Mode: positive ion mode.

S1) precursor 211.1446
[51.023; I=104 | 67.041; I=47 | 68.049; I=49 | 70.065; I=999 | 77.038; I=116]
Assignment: Tentatively Cyclo(proline-leucine), CC(C)CC1NC(=O)C2CCCN2C1=O or a related isomer (C11H18N2O2, [M+H]+). Class: Carboxylic acids and derivatives. (p = 0.52). Observed at 70 s.
Structure candidates for C11H18N2O2 [M+H]+, most likely first: Cyclo(proline-leucine), CC(C)CC1NC(=O)C2CCCN2C1=O: 52% | not listed: 48%

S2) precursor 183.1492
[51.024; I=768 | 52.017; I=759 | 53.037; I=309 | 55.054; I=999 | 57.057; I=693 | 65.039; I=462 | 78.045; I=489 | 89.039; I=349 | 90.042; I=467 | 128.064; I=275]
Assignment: C10H19N2O+; most likely C10H18N2O as [M+H]+. No structure assigned. A better scan would help confirm this. (p = 0.73). Observed at 70 s.

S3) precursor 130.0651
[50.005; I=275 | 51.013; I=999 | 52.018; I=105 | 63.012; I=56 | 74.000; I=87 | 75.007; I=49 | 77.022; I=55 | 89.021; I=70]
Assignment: Best ion formula, uncertain: C9H8N+. Some main peaks are unassigned, so the spectrum may be mixed. Observed at 74 s.

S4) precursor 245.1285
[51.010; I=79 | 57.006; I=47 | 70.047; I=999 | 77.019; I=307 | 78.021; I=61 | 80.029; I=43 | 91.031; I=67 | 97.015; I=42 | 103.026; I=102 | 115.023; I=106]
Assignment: Best ion formula, uncertain: C14H17N2O2+. A better scan would help confirm this. Some main peaks are unassigned, so the spectrum may be mixed. Observed at 75 s.

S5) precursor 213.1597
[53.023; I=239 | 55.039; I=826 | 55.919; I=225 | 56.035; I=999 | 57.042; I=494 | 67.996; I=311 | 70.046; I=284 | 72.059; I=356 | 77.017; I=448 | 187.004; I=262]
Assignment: Best ion formula, uncertain: C11H21N2O2+. A better scan would help confirm this. Some main peaks are unassigned, so the spectrum may be mixed. Observed at 76 s.

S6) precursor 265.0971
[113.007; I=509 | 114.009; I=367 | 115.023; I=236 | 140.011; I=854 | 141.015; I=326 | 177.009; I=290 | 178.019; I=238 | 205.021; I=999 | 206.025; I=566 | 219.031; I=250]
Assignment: Best ion formula, uncertain: C16H13N2O2+. A better scan would help confirm this. Some main peaks are unassigned, so the spectrum may be mixed. Observed at 77 s.

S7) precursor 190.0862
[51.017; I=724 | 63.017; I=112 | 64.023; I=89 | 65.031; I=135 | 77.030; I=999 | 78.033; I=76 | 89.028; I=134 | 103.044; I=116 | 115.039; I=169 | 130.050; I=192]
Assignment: Ion formula C11H12NO2+; adduct and structure open. A better scan would help confirm this. Some main peaks are unassigned, so the spectrum may be mixed. Observed at 82 s.

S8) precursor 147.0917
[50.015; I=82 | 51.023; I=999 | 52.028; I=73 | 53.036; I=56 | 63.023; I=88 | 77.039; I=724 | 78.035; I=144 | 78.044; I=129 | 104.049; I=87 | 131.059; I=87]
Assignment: Likely Dimethylbenzimidazole, Cc1cc2nc[nH]c2cc1C (C9H10N2, [M+H]+). (p = 0.72). Observed at 83 s.
Structure candidates for C9H10N2 [M+H]+, most likely first: Dimethylbenzimidazole, Cc1cc2nc[nH]c2cc1C: 72% | not listed: 28%

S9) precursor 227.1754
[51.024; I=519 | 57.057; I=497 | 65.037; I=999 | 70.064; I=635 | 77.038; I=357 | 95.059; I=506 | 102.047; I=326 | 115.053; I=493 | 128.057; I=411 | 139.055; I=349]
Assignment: Best ion formula, uncertain: C12H23N2O2+. A better scan would help confirm this. (p = 0.70). Observed at 86 s.
Structure candidates for C12H22N2O2 [M+H]+, most likely first: 1-N,2-N-bis(prop-2-enoxy)cyclohexane-1,2-diamine, C=CCONC1CCCCC1NOCC=C: 10% | CC(=NOCC(O)CNC(C)(C)C)C1C=C1 (in silico): 8% | not listed: 82%

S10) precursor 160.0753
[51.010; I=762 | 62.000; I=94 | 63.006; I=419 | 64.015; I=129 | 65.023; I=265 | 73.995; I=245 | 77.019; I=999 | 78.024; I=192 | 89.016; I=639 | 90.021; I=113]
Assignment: Ion formula C10H10NO+; adduct and structure open. A better scan would help confirm this. Some main peaks are unassigned, so the spectrum may be mixed. Observed at 88 s.

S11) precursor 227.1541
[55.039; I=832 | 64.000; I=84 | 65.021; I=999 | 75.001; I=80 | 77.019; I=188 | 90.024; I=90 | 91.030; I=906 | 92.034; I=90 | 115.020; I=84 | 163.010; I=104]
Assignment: Best ion formula, uncertain: C15H19N2+. A better scan would help confirm this. Some main peaks are unassigned, so the spectrum may be mixed. Observed at 90 s.

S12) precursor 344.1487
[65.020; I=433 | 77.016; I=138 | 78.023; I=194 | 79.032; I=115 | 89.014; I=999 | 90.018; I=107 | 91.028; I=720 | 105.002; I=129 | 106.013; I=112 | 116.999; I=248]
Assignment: Ion formula C19H22NO5+; adduct and structure open. A better scan would help confirm this. Some main peaks are unassigned, so the spectrum may be mixed. Observed at 90 s.

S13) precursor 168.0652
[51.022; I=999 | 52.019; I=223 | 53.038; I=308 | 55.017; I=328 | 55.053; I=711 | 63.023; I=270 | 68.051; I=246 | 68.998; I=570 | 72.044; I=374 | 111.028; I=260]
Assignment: C8H10NO3+; most likely C8H9NO3 as [M+H]+. No structure assigned. (p = 0.80). Observed at 91 s.

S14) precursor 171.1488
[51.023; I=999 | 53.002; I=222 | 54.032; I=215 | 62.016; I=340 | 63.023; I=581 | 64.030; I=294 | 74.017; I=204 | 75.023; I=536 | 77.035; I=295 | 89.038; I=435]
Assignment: C9H19N2O+; most likely C9H18N2O as [M+H]+. No structure assigned. A better scan would help confirm this. (p = 0.75). Observed at 93 s.

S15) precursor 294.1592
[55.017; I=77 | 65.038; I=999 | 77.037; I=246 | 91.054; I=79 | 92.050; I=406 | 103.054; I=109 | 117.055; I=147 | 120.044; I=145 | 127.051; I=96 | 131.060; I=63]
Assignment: Fragments: 120.044 C7H6NO+, 92.050 C6H6N+, 77.037 C6H5+, 65.038 C5H5+. Best ion formula, uncertain: C18H20N3O+. (p = 0.66). Observed at 94 s.

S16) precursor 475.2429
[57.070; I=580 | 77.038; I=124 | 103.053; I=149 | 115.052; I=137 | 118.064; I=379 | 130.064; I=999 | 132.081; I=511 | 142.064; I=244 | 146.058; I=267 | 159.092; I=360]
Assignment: Best ion formula, uncertain: C26H31N6O3+. (p = 0.56). Observed at 97 s.
Structure candidates for C26H30N6O3 [M+H]+, most likely first: Macimorelin, CC(C)(N)C(=O)NC(Cc1c[nH]c2ccccc12)C(=O)NC(Cc1c[nH]c2ccccc12)NC=O: 47% | not listed: 53%

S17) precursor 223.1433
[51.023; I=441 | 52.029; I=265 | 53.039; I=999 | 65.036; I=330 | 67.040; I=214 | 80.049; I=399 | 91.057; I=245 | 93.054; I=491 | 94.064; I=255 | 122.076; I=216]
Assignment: Best ion formula, uncertain: C12H19N2O2+. (p = 0.58). Observed at 98 s.

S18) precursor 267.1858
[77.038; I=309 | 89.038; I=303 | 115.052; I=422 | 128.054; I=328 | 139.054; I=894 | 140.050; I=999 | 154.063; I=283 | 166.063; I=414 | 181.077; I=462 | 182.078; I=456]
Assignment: Reads as calcium adduct ion (CaC14H29NO+). (p = 0.55). Observed at 101 s.

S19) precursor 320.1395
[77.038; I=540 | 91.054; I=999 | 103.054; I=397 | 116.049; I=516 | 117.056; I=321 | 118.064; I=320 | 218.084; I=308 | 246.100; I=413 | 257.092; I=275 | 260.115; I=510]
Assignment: Not annotated. Observed at 103 s.

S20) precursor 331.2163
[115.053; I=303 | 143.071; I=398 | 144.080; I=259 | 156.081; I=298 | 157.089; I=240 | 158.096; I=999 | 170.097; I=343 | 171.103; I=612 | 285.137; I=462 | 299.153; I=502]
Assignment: Tentatively CN1C(=CC2=[N+](C)c3ccccc3C2(C)C)C(C)(C)c2ccccc21 (C23H27N2, [M]+). (p = 0.58). Observed at 104 s.
Structure candidates for C23H27N2 [M]+, most likely first: CN1C(=CC2=[N+](C)c3ccccc3C2(C)C)C(C)(C)c2ccccc21: 58% | not listed: 42%

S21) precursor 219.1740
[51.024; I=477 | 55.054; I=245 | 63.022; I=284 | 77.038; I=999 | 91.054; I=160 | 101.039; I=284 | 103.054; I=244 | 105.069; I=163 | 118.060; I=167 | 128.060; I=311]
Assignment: Best ion formula, uncertain: C15H23O+. (p = 0.83). Observed at 106 s.

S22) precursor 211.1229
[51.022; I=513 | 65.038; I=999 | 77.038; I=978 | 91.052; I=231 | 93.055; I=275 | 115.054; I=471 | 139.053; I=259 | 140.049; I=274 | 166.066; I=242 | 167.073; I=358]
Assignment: C14H15N2+; most likely C14H14N2 as [M+H]+. No structure assigned. (p = 0.87). Observed at 107 s.
Structure candidates for C14H14N2 [M+H]+, most likely first: N,N-diphenylaziridin-1-amine, c1ccc(N(c2ccccc2)N2CC2)cc1: 7% | 2-ethenyl-1,1-diphenylhydrazine, C=CNN(c1ccccc1)c1ccccc1: 5% | not listed: 88%

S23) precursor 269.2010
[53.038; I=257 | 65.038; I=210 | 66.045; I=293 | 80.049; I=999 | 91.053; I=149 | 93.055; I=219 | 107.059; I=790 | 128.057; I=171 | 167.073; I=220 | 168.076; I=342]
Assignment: Fragment formulas: 107.059 C6H7N2+, 80.049 C5H6N+, 65.038 C5H5+, 53.038 C4H5+. Likely 6PPD, CC(C)CC(C)Nc1ccc(Nc2ccccc2)cc1 (C18H24N2, [M+H]+). Class: Organonitrogen compounds. (p = 0.86). Observed at 110 s.
Structure candidates for C18H24N2 [M+H]+, most likely first: 6PPD, CC(C)CC(C)Nc1ccc(Nc2ccccc2)cc1: 86% | 4-N-hexan-2-yl-1-N-phenylbenzene-1,4-diamine, CCCCC(C)Nc1ccc(Nc2ccccc2)cc1: 4% | not listed: 10%

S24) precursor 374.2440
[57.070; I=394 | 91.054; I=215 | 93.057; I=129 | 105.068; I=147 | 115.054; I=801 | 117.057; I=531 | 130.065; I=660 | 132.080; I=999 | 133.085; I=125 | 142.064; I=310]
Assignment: Low-mass fragments fit 91.054 C7H7+, 57.070 C4H9+. Observed at 110 s.

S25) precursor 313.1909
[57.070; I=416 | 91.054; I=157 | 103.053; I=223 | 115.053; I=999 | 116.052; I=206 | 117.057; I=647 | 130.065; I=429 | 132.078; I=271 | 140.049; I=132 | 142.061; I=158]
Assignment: Best ion formula, uncertain: C19H25N2O2+. (p = 0.86). Observed at 110 s.

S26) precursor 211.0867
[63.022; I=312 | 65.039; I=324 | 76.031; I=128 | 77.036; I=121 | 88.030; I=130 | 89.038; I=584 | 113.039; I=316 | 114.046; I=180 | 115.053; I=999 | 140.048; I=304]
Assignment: Peaks explained: 115.053 C9H7+, 89.038 C7H5+. C13H11N2O+; most likely C13H10N2O as [M+H]+. No structure assigned. (p = 0.86). Observed at 114 s.

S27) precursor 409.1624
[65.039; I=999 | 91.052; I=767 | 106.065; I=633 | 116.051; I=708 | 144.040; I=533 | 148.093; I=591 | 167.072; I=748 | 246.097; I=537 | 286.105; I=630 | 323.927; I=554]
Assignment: Low-mass fragments fit 65.039 C5H5+. Observed at 114 s.

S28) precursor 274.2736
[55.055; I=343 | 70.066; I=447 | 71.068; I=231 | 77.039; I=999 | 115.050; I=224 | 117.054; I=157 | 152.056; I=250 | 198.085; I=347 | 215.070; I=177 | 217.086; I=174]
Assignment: Best ion formula, uncertain: C16H36NO2+. Some main peaks are unassigned, so the spectrum may be mixed. Observed at 115 s.

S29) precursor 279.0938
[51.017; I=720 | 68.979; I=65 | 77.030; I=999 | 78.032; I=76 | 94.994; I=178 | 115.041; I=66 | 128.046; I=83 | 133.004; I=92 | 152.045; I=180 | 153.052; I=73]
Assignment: Best ion formula, uncertain: C18H16OP+. A better scan would help confirm this. Some main peaks are unassigned, so the spectrum may be mixed. Observed at 116 s.

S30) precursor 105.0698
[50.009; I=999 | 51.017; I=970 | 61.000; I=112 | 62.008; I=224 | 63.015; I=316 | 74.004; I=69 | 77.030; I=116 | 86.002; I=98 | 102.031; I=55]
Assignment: Ion formula C8H9+; adduct and structure open. Some main peaks are unassigned, so the spectrum may be mixed. Observed at 117 s.

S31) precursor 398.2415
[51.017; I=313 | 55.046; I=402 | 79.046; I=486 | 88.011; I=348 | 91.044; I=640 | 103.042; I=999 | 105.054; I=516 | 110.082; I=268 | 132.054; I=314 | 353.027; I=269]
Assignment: Best ion formula, uncertain: C21H33N3NaO3+. Another ion of the same compound would help confirm this. Some main peaks are unassigned, so the spectrum may be mixed. Observed at 125 s.

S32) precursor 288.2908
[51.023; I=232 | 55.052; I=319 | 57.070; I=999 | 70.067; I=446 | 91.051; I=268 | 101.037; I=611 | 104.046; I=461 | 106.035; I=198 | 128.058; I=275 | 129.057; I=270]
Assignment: Ion formula C17H38NO2+; adduct and structure open. A better scan would help confirm this. Some main peaks are unassigned, so the spectrum may be mixed. Observed at 127 s.

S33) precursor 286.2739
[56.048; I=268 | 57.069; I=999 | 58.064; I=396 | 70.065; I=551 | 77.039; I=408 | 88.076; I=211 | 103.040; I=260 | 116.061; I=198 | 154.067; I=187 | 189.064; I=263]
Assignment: Fragments: 70.065 C4H8N+, 57.069 C4H9+. C17H36NO2+; most likely C17H35NO2 as [M+H]+. No structure assigned. (p = 0.71). Observed at 128 s.
Structure candidates for C17H35NO2 [M+H]+, most likely first: 8-[heptyl(2-hydroxyethyl)amino]octanal, CCCCCCCN(CCO)CCCCCCCC=O: 13% | not listed: 87%

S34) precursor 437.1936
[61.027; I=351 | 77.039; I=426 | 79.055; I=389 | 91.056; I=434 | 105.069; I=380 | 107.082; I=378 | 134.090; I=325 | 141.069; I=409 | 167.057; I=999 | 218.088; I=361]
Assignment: Best ion formula, uncertain: C24H30NaO6+. A better scan would help confirm this. Observed at 132 s.

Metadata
Sample origin: Antarctic bacteria
Acquired on: Agilent QTOF
Sample: medium: YES; treatment: lipopolysaccharide (LPS)
Dataset: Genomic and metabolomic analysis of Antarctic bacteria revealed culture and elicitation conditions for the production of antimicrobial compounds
